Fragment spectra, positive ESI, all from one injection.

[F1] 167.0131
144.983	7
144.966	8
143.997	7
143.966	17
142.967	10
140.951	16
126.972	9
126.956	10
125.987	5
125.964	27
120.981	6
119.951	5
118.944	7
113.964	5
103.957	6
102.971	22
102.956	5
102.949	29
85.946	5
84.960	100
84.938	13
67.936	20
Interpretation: Likely inorganic or metal-containing ion. RT = 15.9 min

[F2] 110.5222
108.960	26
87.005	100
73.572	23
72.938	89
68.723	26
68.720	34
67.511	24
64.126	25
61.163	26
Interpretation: Likely inorganic or metal-containing ion. A better scan would help confirm this. RT = 15.9 min

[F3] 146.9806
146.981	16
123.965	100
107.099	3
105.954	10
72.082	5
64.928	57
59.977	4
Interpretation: Likely inorganic or metal-containing ion. RT = 15.9 min

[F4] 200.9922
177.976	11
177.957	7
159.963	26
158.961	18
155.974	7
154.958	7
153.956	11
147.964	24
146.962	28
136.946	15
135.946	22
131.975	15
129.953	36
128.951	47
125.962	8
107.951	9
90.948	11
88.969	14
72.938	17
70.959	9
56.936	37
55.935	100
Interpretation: Likely inorganic or metal-containing ion. RT = 16.0 min

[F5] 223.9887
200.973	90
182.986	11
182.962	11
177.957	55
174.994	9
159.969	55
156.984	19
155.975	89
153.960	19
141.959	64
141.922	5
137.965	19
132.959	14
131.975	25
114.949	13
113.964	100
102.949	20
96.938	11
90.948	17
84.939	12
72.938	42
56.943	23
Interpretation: Likely inorganic or metal-containing ion. RT = 16.0 min

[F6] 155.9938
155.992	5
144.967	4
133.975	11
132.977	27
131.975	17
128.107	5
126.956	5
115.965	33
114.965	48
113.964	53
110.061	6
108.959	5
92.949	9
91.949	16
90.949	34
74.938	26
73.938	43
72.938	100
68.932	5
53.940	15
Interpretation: Likely inorganic or metal-containing ion. RT = 16.0 min

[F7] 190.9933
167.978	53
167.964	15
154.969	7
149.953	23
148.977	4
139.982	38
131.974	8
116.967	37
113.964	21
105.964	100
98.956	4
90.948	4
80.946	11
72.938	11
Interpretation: Likely inorganic or metal-containing ion. RT = 16.0 min

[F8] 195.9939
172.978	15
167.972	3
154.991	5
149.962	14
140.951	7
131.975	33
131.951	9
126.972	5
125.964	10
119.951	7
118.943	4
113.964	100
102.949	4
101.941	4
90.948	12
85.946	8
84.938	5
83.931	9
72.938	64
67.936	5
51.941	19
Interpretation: Likely inorganic or metal-containing ion. RT = 16.0 min

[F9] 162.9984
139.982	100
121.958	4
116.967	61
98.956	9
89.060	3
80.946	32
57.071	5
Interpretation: Likely inorganic or metal-containing ion. RT = 16.0 min

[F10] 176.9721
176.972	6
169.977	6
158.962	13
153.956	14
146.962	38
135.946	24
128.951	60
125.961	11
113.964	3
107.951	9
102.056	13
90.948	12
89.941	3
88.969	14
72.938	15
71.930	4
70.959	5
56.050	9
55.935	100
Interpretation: Likely inorganic or metal-containing ion. RT = 16.0 min

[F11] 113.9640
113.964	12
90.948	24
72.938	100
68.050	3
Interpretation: Likely iron adduct ion: FeC2H4NO+. RT = 16.1 min

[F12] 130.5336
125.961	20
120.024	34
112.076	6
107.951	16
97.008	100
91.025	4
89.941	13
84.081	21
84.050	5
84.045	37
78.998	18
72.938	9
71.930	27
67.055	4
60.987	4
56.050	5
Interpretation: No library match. No confident formula. RT = 16.1 min

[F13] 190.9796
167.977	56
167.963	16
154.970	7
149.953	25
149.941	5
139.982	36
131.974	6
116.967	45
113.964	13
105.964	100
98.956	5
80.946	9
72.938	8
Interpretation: Likely inorganic or metal-containing ion. RT = 16.1 min

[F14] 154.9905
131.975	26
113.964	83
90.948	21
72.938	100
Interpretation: Likely inorganic or metal-containing ion. RT = 16.1 min

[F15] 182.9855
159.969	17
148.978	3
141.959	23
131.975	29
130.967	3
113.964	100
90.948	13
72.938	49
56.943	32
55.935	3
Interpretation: Likely inorganic or metal-containing ion. RT = 16.1 min

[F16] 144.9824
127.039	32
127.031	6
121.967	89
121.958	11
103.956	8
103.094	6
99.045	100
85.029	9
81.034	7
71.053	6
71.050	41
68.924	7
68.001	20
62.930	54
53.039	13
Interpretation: Likely inorganic or metal-containing ion. A better scan would help confirm this. RT = 16.1 min

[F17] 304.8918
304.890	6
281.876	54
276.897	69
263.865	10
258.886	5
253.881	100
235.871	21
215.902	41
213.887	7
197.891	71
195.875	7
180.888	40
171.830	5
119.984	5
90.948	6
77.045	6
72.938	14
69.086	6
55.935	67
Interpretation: Likely inorganic or metal-containing ion. RT = 16.1 min

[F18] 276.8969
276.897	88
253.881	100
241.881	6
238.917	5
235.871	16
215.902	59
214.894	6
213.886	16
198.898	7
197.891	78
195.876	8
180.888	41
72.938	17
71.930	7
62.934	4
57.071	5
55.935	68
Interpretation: Likely inorganic or metal-containing ion. RT = 16.2 min

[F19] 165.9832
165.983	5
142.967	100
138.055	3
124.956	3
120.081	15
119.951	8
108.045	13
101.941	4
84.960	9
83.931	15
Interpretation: Likely inorganic or metal-containing ion. RT = 16.2 min

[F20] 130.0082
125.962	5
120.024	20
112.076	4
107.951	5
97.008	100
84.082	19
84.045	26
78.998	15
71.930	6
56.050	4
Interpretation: Likely aluminium adduct ion: AlC3H5NO3+. RT = 16.2 min

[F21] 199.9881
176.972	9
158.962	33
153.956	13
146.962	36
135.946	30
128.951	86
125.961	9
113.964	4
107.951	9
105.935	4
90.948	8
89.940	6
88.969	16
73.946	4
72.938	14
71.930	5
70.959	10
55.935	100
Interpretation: Likely inorganic or metal-containing ion. RT = 16.2 min

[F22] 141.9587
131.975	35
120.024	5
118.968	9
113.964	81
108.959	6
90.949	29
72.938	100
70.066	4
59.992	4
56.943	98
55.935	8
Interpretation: Likely inorganic or metal-containing ion. RT = 16.2 min

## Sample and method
Sample origin: Mus musculus domesticus
MS platform: Q Exactive
Material: serum
Title: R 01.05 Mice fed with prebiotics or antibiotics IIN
